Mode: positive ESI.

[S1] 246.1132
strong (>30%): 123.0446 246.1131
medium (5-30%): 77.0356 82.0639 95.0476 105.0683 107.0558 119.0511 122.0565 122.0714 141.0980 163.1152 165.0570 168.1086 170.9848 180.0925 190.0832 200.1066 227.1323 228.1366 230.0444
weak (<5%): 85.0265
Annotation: Tentative composition C14H16NO3+. tR 193 s.

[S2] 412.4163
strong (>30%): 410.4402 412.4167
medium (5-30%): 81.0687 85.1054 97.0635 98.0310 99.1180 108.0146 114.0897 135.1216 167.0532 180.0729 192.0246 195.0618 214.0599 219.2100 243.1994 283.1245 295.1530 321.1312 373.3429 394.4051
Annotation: Tentative composition C26H54NO2+. This scan alone may not settle the call. tR 565 s.

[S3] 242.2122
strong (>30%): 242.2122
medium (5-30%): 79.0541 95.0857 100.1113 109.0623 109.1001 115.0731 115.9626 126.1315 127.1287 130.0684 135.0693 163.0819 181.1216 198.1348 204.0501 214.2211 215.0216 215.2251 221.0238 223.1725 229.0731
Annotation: Tentative composition C14H28NO2+. tR 253 s.

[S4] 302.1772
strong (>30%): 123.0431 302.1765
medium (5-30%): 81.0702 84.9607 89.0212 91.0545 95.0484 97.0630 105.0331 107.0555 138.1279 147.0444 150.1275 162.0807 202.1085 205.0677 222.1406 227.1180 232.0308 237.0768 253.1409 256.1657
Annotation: Fragments with one fitting formula: 150.1275 C10H16N+, 138.1279 C9H16N+, 91.0545 C7H7+, 81.0702 C6H9+. tR 251 s.

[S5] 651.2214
strong (>30%): 337.1055 [C18H18NaO5+]
medium (5-30%): 117.0651 165.0893 [C8H14NaO2+] 335.1474 [C16H24NaO6+] 338.1122 [C18H19NaO5+•] 649.3748
weak (<5%): 104.0328 119.0511 119.0847 151.0679 153.0962 198.1102 199.0802 211.0625 227.0554 238.1184 240.1229 245.1660 261.0826 335.2208 341.1724 [C19H26NaO4+] 506.1837
Annotation: Tentative composition C36H36NaO10+. tR 220 s.

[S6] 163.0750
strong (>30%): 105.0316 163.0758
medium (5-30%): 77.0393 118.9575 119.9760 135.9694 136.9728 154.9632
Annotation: Tentative composition C10H11O2+. This scan alone may not settle the call. Some main peaks are unassigned, so the spectrum may be mixed. tR 456 s.

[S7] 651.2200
strong (>30%): 337.1063 [C20H17O5+]
medium (5-30%): 117.0741 150.0663 159.0427 [C8H8NaO2+] 227.1334 273.0254 315.1560 [C17H24NaO4+] 324.1885 325.1986 335.2202 338.1099 357.0612 [C18H13O8+] 648.3614 649.3518
weak (<5%): 79.0541 [C6H7+] 95.0506 176.1187 305.0464 307.1732 338.2352 407.0607 553.2398
Annotation: Tentative composition C36H36NaO10+. This scan alone may not settle the call. tR 260 s.

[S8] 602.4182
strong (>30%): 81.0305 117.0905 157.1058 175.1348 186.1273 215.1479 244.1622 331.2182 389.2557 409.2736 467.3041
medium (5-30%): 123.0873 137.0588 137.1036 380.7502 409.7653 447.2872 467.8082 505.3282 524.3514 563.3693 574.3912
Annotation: Not annotated. tR 559 s.

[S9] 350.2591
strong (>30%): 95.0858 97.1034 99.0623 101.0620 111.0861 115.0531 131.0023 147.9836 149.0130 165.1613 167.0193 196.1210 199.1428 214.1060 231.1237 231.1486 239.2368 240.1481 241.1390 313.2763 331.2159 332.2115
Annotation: Fragments with one fitting formula: 95.0858 C7H11+. tR 400 s.

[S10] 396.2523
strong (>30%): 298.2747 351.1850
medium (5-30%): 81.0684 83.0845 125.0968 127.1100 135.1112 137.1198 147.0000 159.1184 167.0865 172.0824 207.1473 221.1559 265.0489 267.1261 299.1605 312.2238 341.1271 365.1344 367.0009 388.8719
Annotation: Precursor loses H3PO4 to 298.2747. Fragments with one fitting formula: 125.0968 C8H13O+. tR 252 s.

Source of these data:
Sample origin: Homo sapiens
Mass spectrometer: maXis
Study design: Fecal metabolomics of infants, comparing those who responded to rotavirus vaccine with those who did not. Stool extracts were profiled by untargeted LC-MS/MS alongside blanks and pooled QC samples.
Run details: extract: 90% ethanol; clinical group: rotavirus vaccine non-responder; treatment: antibiotic use: Never; material: stool; cesarean delivery: Yes
Data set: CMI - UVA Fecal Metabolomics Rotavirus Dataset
Keywords: CMI, GNPS, Fecal, Metabolomics
